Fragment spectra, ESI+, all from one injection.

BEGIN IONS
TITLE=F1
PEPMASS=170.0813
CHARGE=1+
72.081 22
108.045 50 C6H6NO+ (C2H6O2 lost)
124.076 37
125.071 31
126.055 50 C6H8NO2+ (C2H4O lost)
134.060 204 C8H8NO+ (2 H2O lost)
141.040 22
146.993 49
152.071 999 C8H10NO2+ (H2O lost)
153.075 40
153.102 22
170.081 422 C8H12NO3+ (precursor)
END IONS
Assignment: Likely pyridoxine, Cc1ncc(CO)c(CO)c1O (C8H11NO3, [M+H]+). Likely class: Pyridines and derivatives. RT 0.4 min.
Possible structures for C8H11NO3 [M+H]+ (probability): pyridoxine, Cc1ncc(CO)c(CO)c1O, p=79%; other, p=21%

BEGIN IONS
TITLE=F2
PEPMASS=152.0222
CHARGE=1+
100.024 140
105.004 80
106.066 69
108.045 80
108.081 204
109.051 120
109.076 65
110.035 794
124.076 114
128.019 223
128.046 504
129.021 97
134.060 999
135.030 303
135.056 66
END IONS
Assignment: Tentative composition C4H7KN3O+. Another ion of the same compound would help confirm this. RT 0.3 min.

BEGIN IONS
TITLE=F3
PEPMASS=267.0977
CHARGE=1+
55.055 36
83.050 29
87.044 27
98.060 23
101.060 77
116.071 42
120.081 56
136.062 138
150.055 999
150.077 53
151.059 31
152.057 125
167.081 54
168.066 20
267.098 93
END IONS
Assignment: Candidate ion formulas, none certain: C12H15N2O5+ (73% of fragment height). Low-mass fragments fit 167.081 C8H11N2O2+, 136.062 C5H6N5+, 120.081 C8H10N+, 101.060 C5H9O2+. RT 0.4 min.

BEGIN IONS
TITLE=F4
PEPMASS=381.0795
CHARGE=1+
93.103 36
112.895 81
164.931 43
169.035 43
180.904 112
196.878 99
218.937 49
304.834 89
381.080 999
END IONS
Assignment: Reads as inorganic or metal-containing ion. RT 0.3 min.

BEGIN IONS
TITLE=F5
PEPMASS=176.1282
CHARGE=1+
55.055 141 C4H7+
58.066 173 C3H8N+
60.056 107
70.065 206 C4H8N+
72.081 44 C4H10N+
76.076 165 C3H10NO+
82.065 38 C5H8N+ (C3H10O3 lost)
83.049 88 C5H7O+ (C3H11NO2 lost)
86.060 110 C4H8NO+ (C4H10O2 lost)
87.044 160 C4H7O2+ (C4H11NO lost)
90.055 39 C3H8NO2+ (C5H10O lost)
98.060 186 C5H8NO+ (C3H10O2 lost)
101.060 394 C5H9O2+ (C3H9NO lost)
112.076 82 C6H10NO+ (C2H8O2 lost)
112.112 192 C7H14N+ (CH2O2 + H2O lost)
116.071 261 C5H10NO2+ (C3H8O lost)
130.098 50
140.071 80
140.107 519 C8H14NO+ (2 H2O lost)
158.081 194
158.118 188 C8H16NO2+ (H2O lost)
176.128 999 C8H18NO3+ (precursor)
END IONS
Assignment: [M+H]+ of C8H17NO3; best candidate, uncertain: 5-(2-hydroxypropylamino)pentanoic acid, CC(O)CNCCCCC(=O)O. RT 0.3 min.
Possible structures for C8H17NO3 [M+H]+ (probability): 5-(2-hydroxypropylamino)pentanoic acid, CC(O)CNCCCCC(=O)O, p=61%; 5-(3-hydroxypropylamino)pentanoic acid, O=C(O)CCCCNCCCO, p=9%; other, p=30%

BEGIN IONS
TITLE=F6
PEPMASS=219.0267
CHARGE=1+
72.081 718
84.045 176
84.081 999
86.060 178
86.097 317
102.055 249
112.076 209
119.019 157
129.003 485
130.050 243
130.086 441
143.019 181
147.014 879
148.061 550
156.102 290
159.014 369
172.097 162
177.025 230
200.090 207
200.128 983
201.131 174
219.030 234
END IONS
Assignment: Low-mass fragments fit 130.050 C5H8NO3+, 102.055 C4H8NO2+, 86.060 C4H8NO+, 84.045 C4H6NO+. RT 0.3 min.

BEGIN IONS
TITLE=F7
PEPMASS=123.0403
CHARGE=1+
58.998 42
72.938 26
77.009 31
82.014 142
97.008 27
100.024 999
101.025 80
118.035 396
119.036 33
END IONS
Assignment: Likely magnesium adduct ion: MgC4H7N2O+. RT 0.2 min.

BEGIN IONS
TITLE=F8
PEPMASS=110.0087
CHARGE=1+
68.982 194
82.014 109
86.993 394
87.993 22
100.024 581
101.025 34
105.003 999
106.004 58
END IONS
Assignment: Likely magnesium adduct ion: MgC3H4NO2+. RT 0.2 min.

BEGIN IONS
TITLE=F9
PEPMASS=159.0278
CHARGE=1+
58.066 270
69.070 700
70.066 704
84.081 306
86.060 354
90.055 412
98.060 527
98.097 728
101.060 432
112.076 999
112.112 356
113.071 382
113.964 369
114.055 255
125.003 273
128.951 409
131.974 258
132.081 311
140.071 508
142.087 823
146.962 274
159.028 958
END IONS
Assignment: No confident match or formula. RT 0.4 min.

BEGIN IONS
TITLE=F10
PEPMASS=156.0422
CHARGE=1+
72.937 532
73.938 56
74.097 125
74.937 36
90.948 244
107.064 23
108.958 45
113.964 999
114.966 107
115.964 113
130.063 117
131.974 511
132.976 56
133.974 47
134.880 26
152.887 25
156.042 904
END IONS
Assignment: Reads as inorganic or metal-containing ion. This scan alone may not settle the call. RT 0.1 min.

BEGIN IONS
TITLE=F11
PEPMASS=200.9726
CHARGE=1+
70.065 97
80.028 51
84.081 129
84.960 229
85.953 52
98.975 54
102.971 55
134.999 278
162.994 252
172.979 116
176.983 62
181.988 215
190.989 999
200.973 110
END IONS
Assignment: Likely magnesium adduct ion: MgC8H3NO2S+. RT 0.2 min.

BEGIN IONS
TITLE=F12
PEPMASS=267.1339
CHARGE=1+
55.055 73 C4H7+
72.081 46 C4H10N+
83.049 47 C5H7O+
87.044 61 C4H7O2+
98.060 70 C5H8NO+
101.060 106 C5H9O2+
116.071 138 C5H10NO2+
117.055 46 C5H9O3+
120.081 129 C8H10N+
122.060 30
134.096 30
136.062 187
149.071 36
150.055 999 C8H8NO2+
150.077 242 C5H12NO4+
151.059 39
151.082 34
152.057 259
166.086 46 C9H12NO2+
167.082 60 C8H11N2O2+
168.065 53 C8H10NO3+ (C5H9NO lost)
267.134 393 C13H19N2O4+ (precursor)
END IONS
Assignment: Tentative composition C13H19N2O4+. Another ion of the same compound would help confirm this. RT 0.5 min.

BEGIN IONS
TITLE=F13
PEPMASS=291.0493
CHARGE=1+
70.066 35
72.081 27
81.034 29
84.044 24
84.081 107 C5H10N+
86.060 29
86.097 26
111.044 28
114.055 33
128.071 24
129.102 28
130.086 23
144.065 24
144.102 33
146.093 36
159.028 999
174.039 388 C4H6N4O4+•
175.002 466
175.023 155
175.040 31
229.109 39
272.149 30
END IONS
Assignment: [M+K]+ of C10H12N4O4; best candidate, uncertain: Deoxyinosine, O=c1[nH]cnc2c1ncn2C1CC(O)C(CO)O1. RT 0.4 min.
Possible structures for C10H12N4O4 [M+K]+ (probability): Deoxyinosine, O=c1[nH]cnc2c1ncn2C1CC(O)C(CO)O1, p=60%; other, p=40%

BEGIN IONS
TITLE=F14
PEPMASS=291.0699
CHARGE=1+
70.065 37
84.081 77 C5H10N+
98.060 21
100.076 22
130.086 26
144.102 28
146.092 33
159.028 999 C5H4N4NaO+
174.039 253 C4H6N4O4+•
175.002 374
175.023 111 C5H4N4NaO2+
175.042 24
229.110 21
237.159 27
272.117 32
291.074 164
END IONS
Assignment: Likely Inosine, O=c1nc[nH]c2c1ncn2C1OC(CO)C(O)C1O (C10H12N4O5, [M+Na]+). Likely class: Purine nucleosides. RT 0.4 min.
Possible structures for C10H12N4O5 [M+Na]+ (probability): Inosine, O=c1nc[nH]c2c1ncn2C1OC(CO)C(O)C1O, p=79%; other, p=21%

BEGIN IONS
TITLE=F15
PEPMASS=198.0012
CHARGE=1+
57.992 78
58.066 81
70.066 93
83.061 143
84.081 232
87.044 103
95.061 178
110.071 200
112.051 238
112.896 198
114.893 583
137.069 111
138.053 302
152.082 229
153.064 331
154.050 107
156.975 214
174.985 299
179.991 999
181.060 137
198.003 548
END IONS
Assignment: Tentative composition C5H5NNaO6+. This scan alone may not settle the call. RT 0.3 min.

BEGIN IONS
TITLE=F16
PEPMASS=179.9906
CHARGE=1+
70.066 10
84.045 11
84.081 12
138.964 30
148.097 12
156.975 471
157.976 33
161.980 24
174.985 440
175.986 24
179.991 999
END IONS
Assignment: Reads as inorganic or metal-containing ion. RT 0.2 min.

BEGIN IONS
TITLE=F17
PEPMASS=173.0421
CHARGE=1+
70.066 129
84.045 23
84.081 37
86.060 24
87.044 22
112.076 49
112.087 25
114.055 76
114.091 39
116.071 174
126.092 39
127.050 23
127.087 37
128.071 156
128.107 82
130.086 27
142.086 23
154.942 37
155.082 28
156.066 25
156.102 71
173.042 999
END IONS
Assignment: Low-mass fragments fit 127.050 C5H7N2O2+, 87.044 C4H7O2+. RT 0.3 min.

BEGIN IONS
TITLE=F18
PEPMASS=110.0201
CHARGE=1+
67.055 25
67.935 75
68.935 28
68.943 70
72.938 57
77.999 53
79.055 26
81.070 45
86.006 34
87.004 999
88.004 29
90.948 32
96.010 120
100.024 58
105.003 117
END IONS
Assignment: Likely magnesium adduct ion: MgC2H4N3O+. RT 0.1 min.

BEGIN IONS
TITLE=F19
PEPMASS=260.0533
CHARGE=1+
70.065 153 C4H8N+
84.045 144 C4H6NO+
84.081 999 C5H10N+
86.097 210 C5H12N+
87.044 92 C4H7O2+
98.060 108 C5H8NO+
100.076 77 C5H10NO+
112.076 120 C6H10NO+
128.071 84 C6H10NO2+
129.102 201
130.050 84 C5H8NO3+
130.086 522 C6H12NO2+
146.092 285
147.113 229
148.113 192
200.104 140
227.139 99
236.942 252
242.113 170
242.140 93
254.951 196
260.052 363 C8H15KNO6+ (precursor)
END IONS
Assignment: Tentative composition C8H15KNO6+. Another ion of the same compound would help confirm this. RT 0.3 min.

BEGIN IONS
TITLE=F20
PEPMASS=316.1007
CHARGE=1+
70.066 37 C4H8N+
84.081 86 C5H10N+
86.097 55 C5H12N+
116.071 47 C5H10NO2+
129.102 33
130.086 36 C6H12NO2+
148.037 36 C6H7NNaO2+
151.039 46 C8H7O3+
154.086 33 C8H12NO2+
154.942 44
172.953 61
179.035 59 C9H7O4+
196.095 61 C8H15NNaO3+
196.952 49
208.059 67 C8H11NNaO4+
214.963 282
226.069 210 C8H13NNaO5+ (C3H6O3 lost)
232.974 32
244.080 199 C8H15NNaO6+ (C3H4O2 lost)
297.115 32
298.091 55
316.102 999 C11H19NNaO8+ (precursor)
END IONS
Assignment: Ion formula C11H19NNaO8+; adduct and structure open. Likely class: Organooxygen compounds. RT 0.4 min.

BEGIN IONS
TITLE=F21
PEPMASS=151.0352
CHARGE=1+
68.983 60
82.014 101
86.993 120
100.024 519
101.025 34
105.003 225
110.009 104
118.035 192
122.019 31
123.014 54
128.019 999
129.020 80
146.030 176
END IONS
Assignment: Likely magnesium adduct ion: MgC5H7N2O2+. RT 0.2 min.

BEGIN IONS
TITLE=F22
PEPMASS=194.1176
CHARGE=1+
58.066 159 C3H8N+
84.960 13
107.049 29 C7H7O+ (C4H9NO lost)
135.044 579 C8H7O2+ (C3H9N lost)
136.047 26
170.914 19
188.925 61
194.118 999 C11H16NO2+ (precursor)
END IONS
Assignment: [M]+ of C11H16NO2; best candidate, uncertain: (4-carboxyphenyl)methyl-trimethylazanium, C[N+](C)(C)Cc1ccc(C(=O)O)cc1. RT 0.0 min.
Possible structures for C11H16NO2 [M]+ (probability): (4-carboxyphenyl)methyl-trimethylazanium, C[N+](C)(C)Cc1ccc(C(=O)O)cc1, p=57%; (3-carboxyphenyl)methyl-trimethylazanium, C[N+](C)(C)Cc1cccc(C(=O)O)c1, p=6%; other, p=37%

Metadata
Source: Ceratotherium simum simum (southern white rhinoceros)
Instrument: Q Exactive
Health: healthy
Setting: zoo
Material: feces
Latitude and longitude as deposited: 32.88 N, 117.23 W
Extract: methanol-water (1:1)
Sex: female
Method: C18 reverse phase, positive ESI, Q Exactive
Dataset: SD Zoo - Rhino fecal samples 2019
